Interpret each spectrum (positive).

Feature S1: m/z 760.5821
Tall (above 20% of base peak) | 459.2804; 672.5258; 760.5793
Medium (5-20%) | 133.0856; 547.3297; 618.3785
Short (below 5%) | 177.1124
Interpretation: Tentative composition C38H82NO13+. A better scan would help confirm this. Observed at 2.2 min.

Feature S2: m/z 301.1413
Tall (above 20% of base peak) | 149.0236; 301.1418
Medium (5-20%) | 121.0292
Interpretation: Ion C16H22NaO4+, likely [M+Na]+ of C16H22O4; structure open. Another ion of the same compound would help confirm this. (p = 0.80). Observed at 2.2 min.
Fragment ions: m/z 121.0292 C7H5O2+; m/z 149.0236 C8H5O3+; m/z 301.1418 C16H22NaO4+ precursor

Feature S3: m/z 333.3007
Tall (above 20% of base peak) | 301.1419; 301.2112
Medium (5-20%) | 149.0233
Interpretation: Composition C19H41O4+; not identified further. Another ion of the same compound would help confirm this. Much of the strong signal is not assigned to this ion. Observed at 2.2 min.

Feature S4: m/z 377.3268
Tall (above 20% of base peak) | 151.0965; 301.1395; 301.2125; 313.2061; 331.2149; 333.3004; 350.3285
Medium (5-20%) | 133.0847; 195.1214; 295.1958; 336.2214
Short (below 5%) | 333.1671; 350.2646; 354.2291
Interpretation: Tentative composition C21H45O5+. A better scan would help confirm this. Observed at 2.2 min.

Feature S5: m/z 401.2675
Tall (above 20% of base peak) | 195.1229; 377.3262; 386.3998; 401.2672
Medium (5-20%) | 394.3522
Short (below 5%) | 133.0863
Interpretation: Tentative composition C23H38NaO4+. Another ion of the same compound would help confirm this. Much of the strong signal is not assigned to this ion. Observed at 2.2 min.

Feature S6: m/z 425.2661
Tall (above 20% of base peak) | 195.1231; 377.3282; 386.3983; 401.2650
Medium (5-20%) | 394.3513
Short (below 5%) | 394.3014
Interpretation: Tentative composition C25H38NaO4+. Another ion of the same compound would help confirm this. Much of the strong signal is not assigned to this ion. Observed at 2.2 min.

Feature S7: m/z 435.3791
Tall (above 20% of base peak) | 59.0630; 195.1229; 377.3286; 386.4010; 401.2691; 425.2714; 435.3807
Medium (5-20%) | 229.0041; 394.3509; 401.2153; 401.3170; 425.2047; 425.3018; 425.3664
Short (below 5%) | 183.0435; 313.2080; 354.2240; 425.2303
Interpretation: Tentative composition C23H51N2O5+. Another ion of the same compound would help confirm this. Much of the strong signal is not assigned to this ion. Observed at 2.2 min.

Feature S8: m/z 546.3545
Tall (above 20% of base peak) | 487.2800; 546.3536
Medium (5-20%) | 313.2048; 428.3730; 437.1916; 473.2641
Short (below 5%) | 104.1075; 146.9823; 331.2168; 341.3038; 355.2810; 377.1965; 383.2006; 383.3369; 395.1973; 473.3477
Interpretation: A weak lead: LPC 18:0 or its isomer PC O-18:0, C26H54NO7P, [M+Na]+. (p = 0.55). Observed at 2.3 min.
Fragment ions: m/z 104.1075 C5H14NO+; m/z 146.9823 C2H5NaO4P+; m/z 355.2810 C19H40NaO4+; m/z 428.3730 C25H50NO4+; m/z 473.2641 C22H43NaO7P+ (C4H11N lost); m/z 487.2800 C23H45NaO7P+ (C3H9N lost); m/z 546.3536 C26H54NNaO7P+ precursor

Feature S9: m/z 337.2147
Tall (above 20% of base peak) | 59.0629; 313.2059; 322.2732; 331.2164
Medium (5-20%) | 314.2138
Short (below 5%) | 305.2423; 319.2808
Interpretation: Tentative composition C23H29O2+. May be an in-source fragment. Much of the strong signal is not assigned to this ion. Observed at 2.3 min.

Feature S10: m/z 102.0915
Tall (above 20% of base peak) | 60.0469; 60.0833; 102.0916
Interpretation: Tentative composition C5H12NO+. Much of the strong signal is not assigned to this ion. Observed at 2.3 min.

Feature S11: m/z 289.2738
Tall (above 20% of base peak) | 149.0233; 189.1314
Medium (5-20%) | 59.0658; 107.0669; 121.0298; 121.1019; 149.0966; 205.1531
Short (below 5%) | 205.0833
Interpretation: Tentative composition C17H37O3+. Another ion of the same compound would help confirm this. Observed at 2.3 min.

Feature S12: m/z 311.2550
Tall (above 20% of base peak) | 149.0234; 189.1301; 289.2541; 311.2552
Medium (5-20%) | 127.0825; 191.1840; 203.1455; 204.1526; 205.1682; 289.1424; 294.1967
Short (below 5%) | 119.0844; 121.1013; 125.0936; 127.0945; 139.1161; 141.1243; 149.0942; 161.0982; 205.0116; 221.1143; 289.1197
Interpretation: Tentative composition C17H36NaO3+. Another ion of the same compound would help confirm this. Observed at 2.4 min.

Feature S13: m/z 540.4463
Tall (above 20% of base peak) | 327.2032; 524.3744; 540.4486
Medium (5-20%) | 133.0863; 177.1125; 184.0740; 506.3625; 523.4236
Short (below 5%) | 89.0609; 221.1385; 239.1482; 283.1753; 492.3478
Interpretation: Ion C28H62NO8+, likely [M+NH4]+ of C28H58O8; structure open. (p = 0.82). Observed at 2.4 min.
Fragment ions: m/z 184.0740 C9H12O4+•; m/z 327.2032 C14H31O8+; m/z 523.4236 C28H59O8+ (NH3 lost); m/z 540.4486 C28H62NO8+ precursor
Ranked candidates for C28H58O8 [M+NH4]+: CCCCCCCCCCCCCCOCCOCCOCCOCCOCCOCCOCCO: 41%; CCCCCCCCCCCCC(C)OCCOCCOCCOCCOCCOCCOCCO (in silico): 6%; something else: 53%

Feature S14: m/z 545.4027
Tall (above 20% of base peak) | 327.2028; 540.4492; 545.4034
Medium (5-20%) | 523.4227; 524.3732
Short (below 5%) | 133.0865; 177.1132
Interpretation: Tentative composition C28H58NaO8+. Another ion of the same compound would help confirm this. Observed at 2.4 min.

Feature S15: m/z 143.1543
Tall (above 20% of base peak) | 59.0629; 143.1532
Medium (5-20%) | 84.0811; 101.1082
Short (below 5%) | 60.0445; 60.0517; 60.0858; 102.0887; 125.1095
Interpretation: Ion C8H19N2+, likely [M+H]+ of C8H18N2; structure open. Observed at 2.4 min.

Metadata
Organism or sample type: Mus musculus
Time: 1 year old
Material: retinal tissue
Genotype: Abca1/Abcg1 double knockout, rod specific
Dataset: Metabolomics Workbench ST000682 - GNPS - Retinal tissue knockout to study efflux of cholesterol (AGCA1/G1 double KO - TY and LysM cre) - part II
